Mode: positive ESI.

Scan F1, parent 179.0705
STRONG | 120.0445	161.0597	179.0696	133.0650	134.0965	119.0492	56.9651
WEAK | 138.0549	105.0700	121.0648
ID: Neutral losses: H2O to 161.0597, CH2O2 to 133.0650, C2H4O2 to 119.0492, C2H2O3 to 105.0700. Fragment formulas: 161.0597 C10H9O2+, 133.0650 C9H9O+, 119.0492 C8H7O+. Likely formula C10H10O3 ([M+H]+, ion C10H11O3+). Observed at 195 s.

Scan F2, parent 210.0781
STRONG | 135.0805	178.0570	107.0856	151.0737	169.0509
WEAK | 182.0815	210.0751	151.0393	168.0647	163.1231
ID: Low-mass fragments fit 169.0509 C9H5N4+, 135.0805 C9H11O+, 107.0856 C8H11+. Observed at 199 s.

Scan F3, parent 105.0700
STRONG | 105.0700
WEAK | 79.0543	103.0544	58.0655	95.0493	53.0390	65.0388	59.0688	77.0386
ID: Peaks explained: 79.0543 C6H7+, 65.0388 C5H5+, 53.0390 C4H5+. Ion formula C8H9+; adduct and structure open. Observed at 192 s.

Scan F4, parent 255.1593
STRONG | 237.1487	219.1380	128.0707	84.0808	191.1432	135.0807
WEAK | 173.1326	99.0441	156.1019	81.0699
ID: Neutral losses: H2O to 237.1487, 2 H2O to 219.1380, CH2O2 + H2O to 191.1432. Low-mass fragments fit 135.0807 C9H11O+, 99.0441 C5H7O2+, 84.0808 C5H10N+, 81.0699 C6H9+. Observed at 206 s.

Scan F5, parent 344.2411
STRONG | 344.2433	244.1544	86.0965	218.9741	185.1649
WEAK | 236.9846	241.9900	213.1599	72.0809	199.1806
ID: Low-mass fragments fit 86.0965 C5H12N+, 72.0809 C4H10N+. Observed at 191 s.

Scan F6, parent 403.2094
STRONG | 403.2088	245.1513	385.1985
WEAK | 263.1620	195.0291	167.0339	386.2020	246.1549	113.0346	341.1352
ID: Neutral losses: H2O to 385.1985. Main product ions: 385.1985 C21H30NaO5+, 263.1620 C14H24NaO3+, 245.1513 C14H22NaO2+, 195.0291 C9H7O5+, 167.0339 C8H7O4+. Likely formula C21H32O6 ([M+Na]+, ion C21H32NaO6+). Observed at 193 s.

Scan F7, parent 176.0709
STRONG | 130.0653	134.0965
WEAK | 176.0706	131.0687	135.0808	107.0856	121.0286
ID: Neutral losses: CH2O2 to 130.0653. Likely Indole-3-acetic acid, O=C(O)Cc1c[nH]c2ccccc12 (C10H9NO2, [M+H]+). Class: Indoles and derivatives. Observed at 201 s.
Possible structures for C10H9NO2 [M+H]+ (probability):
Indole-3-acetic acid, O=C(O)Cc1c[nH]c2ccccc12 (73%)
not listed (27%)

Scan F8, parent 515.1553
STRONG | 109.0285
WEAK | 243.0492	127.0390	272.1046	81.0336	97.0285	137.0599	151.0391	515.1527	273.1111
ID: Low-mass fragments fit 137.0599 C8H9O2+, 127.0390 C6H7O3+, 109.0285 C6H5O2+, 97.0285 C5H5O2+, 81.0336 C5H5O+. Observed at 202 s.

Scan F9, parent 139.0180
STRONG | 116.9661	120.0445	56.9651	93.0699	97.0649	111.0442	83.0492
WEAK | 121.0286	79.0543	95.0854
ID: Not annotated. Observed at 204 s.

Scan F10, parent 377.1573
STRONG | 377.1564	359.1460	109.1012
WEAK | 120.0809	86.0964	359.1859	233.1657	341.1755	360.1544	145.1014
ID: Neutral losses: H2O to 359.1460. Low-mass fragments fit 145.1014 C11H13+, 120.0809 C8H10N+, 109.1012 C8H13+, 86.0964 C5H12N+. Observed at 203 s.

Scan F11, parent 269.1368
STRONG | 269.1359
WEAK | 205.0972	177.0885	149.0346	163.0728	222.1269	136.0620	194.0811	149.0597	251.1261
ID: Neutral losses: H2O to 251.1261. Low-mass fragments fit 136.0620 C5H6N5+. Observed at 205 s.

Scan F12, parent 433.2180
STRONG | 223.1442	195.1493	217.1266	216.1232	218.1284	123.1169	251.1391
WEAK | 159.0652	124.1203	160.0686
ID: Low-mass fragments fit 159.0652 C7H11O4+, 123.1169 C9H15+. Observed at 201 s.

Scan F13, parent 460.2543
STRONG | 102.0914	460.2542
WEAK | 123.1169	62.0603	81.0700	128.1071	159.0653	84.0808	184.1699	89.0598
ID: Ion formula probably C22H38NO9+. This scan alone may not settle the call. Observed at 198 s.

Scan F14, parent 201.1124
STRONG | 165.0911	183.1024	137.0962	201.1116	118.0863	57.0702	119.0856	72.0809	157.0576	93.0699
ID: Neutral losses: H2O to 183.1024, 2 H2O to 165.0911, CH2O2 + H2O to 137.0962. Fragments: 183.1024 C10H15O3+, 165.0911 C10H13O2+, 137.0962 C9H13O+. Likely formula C10H16O4 ([M+H]+, ion C10H17O4+). Observed at 193 s.

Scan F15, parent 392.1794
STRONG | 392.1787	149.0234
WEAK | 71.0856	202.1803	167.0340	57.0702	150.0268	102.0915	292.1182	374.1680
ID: Likely formula C17H27N3O6 ([M+Na]+, ion C17H27N3NaO6+). This ion alone may not settle the call. Observed at 190 s.

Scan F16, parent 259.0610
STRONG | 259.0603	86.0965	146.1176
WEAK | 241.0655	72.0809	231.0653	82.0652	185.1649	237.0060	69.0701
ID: Neutral losses: CO to 231.0653. Low-mass fragments fit 82.0652 C5H8N+, 72.0809 C4H10N+. Observed at 199 s.

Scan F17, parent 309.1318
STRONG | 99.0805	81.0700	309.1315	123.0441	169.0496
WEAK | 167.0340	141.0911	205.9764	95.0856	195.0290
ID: Fragment formulas: 99.0805 C6H11O+, 81.0700 C6H9+. Tentatively 11-Hydroxycurvularin, CC1CCCC(O)CC(=O)c2c(O)cc(O)cc2CC(=O)O1 (C16H20O6, [M+H]+). Observed at 200 s.
Possible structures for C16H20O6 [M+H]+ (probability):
11-Hydroxycurvularin, CC1CCCC(O)CC(=O)c2c(O)cc(O)cc2CC(=O)O1 (68%)
Curvulone C, CC1CCCC(CC(=O)c2c(O)cc(O)cc2CC(=O)O)O1 (9%)
Sumalactone D, CC(O)C1CCCCC(=O)c2c(O)cc(O)cc2CC(=O)O1 (4%)
not listed (19%)

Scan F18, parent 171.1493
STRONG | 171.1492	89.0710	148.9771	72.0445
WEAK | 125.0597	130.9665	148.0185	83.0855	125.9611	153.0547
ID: Assigned ions: 89.0710 C3H9N2O+, 83.0855 C6H11+, 72.0445 C3H6NO+. Tentatively 3-Cyclohexyl-1,1-dimethylurea, CN(C)C(=O)NC1CCCCC1 or a related isomer (C9H18N2O, [M+H]+). Observed at 203 s.

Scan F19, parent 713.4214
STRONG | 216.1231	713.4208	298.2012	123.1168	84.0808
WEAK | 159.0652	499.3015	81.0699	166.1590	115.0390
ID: Fragments: 298.2012 C16H28NO4+, 216.1231 C10H18NO4+, 123.1168 C9H15+, 84.0808 C5H10N+. Ion formula probably C36H61N2O12+. Observed at 206 s.

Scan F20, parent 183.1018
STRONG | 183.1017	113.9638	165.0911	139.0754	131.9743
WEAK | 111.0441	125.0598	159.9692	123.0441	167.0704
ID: Neutral losses: H2O to 165.0911. Fragment formulas: 167.0704 C9H11O3+, 165.0911 C10H13O2+, 139.0754 C8H11O2+, 125.0598 C7H9O2+, 123.0441 C7H7O2+, 111.0441 C6H7O2+. Likely formula C10H14O3 ([M+H]+, ion C10H15O3+). Observed at 199 s.
Possible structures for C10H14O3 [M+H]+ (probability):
Ramulosin, CC1CC2CCCC(O)=C2C(=O)O1 (10%)
not listed (90%)

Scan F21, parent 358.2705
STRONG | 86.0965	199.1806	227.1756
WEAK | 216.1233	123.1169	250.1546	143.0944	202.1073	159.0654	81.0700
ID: Peaks explained: 227.1756 C12H23N2O2+, 216.1233 C10H18NO4+, 202.1073 C9H16NO4+, 199.1806 C11H23N2O+, 123.1169 C9H15+, 86.0965 C5H12N+. Tentatively Leu-Leu-Ile, CCC(C)C(NC(=O)C(CC(C)C)NC(=O)C(N)CC(C)C)C(=O)O or a related isomer (C18H35N3O4, [M+H]+). Observed at 200 s.

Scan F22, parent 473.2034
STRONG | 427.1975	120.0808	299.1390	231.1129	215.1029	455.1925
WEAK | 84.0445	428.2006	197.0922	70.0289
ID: Neutral losses: H2O to 455.1925, CH2O2 to 427.1975. Likely formula C23H28N4O7 ([M+H]+, ion C23H29N4O7+). Observed at 203 s.

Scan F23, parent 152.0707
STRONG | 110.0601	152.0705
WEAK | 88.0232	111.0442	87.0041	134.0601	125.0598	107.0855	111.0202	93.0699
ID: Neutral losses: H2O to 134.0601, HCN to 125.0598, C2H2O to 110.0601. Peaks explained: 134.0601 C8H8NO+, 111.0442 C6H7O2+, 110.0601 C6H8NO+. Likely formula C8H9NO2 ([M+H]+, ion C8H10NO2+). Observed at 198 s.
Possible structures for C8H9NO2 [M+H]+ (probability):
Acetaminophen, CC(=O)Nc1ccc(O)cc1 (17%)
3-Acetamidophenol, CC(=O)Nc1cccc(O)c1 (8%)
not listed (75%)

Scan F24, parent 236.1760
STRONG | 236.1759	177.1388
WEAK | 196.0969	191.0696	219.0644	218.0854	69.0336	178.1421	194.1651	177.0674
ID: Ion formula probably C13H22N3O+. This spectrum alone may not be enough to confirm it. Observed at 194 s.

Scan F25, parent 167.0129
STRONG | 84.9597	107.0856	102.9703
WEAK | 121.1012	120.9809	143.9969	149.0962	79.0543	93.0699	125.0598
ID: Likely inorganic or metal-containing ion. This scan alone may not settle the call. Observed at 199 s.

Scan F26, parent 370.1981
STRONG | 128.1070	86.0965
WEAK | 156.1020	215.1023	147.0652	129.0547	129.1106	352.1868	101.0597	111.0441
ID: Peaks explained: 156.1020 C8H14NO2+, 128.1070 C7H14NO+, 86.0965 C5H12N+. Likely formula C17H27N3O6 ([M+H]+, ion C17H28N3O6+). Class: Carboxylic acids and derivatives. Observed at 191 s.

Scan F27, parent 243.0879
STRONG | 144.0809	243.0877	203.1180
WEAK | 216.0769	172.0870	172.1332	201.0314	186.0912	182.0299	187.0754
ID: Likely lumichrome, Cc1cc2nc3[nH]c(=O)[nH]c(=O)c3nc2cc1C (C12H10N4O2, [M+H]+). Class: Pteridines and derivatives. This scan alone may not settle the call. Observed at 207 s.
Possible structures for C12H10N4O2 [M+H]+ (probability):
lumichrome, Cc1cc2nc3[nH]c(=O)[nH]c(=O)c3nc2cc1C (88%)
not listed (12%)

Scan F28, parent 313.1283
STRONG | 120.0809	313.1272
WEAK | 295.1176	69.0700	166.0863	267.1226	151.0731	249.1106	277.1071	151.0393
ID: Neutral losses: H2O to 295.1176. Low-mass fragments fit 166.0863 C9H12NO2+, 120.0809 C8H10N+, 69.0700 C5H9+. Observed at 192 s.

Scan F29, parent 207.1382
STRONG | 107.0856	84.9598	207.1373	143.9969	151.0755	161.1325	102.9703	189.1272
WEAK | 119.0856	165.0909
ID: Neutral losses: H2O to 189.1272, C3H6 to 165.0909, CH2O2 to 161.1325, C4H8 to 151.0755. Low-mass fragments fit 161.1325 C12H17+, 151.0755 C9H11O2+, 119.0856 C9H11+, 107.0856 C8H11+. Observed at 204 s.

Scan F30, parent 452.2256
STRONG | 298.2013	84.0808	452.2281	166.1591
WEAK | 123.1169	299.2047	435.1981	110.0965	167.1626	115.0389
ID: Assigned ions: 435.1981 C21H32NaO8+, 298.2013 C16H28NO4+, 166.1591 C11H20N+, 123.1169 C9H15+, 84.0808 C5H10N+. Tentatively COC(=O)CCC(=O)OCCN1C(C)(C)CC(OC(=O)CCC(=O)OC)CC1(C)C (C21H35NO8, [M+Na]+). Observed at 200 s.
Possible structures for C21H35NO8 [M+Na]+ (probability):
COC(=O)CCC(=O)OCCN1C(C)(C)CC(OC(=O)CCC(=O)OC)CC1(C)C (52%)
not listed (48%)

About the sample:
Species: Alternaria
Mass spectrometer: Q Exactive
Time: 3 weeks
Material: fungal culture extract
Method: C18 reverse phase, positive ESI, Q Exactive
Extract: ethyl acetate
Dataset: Chemical and Genetic Fungal Diversity
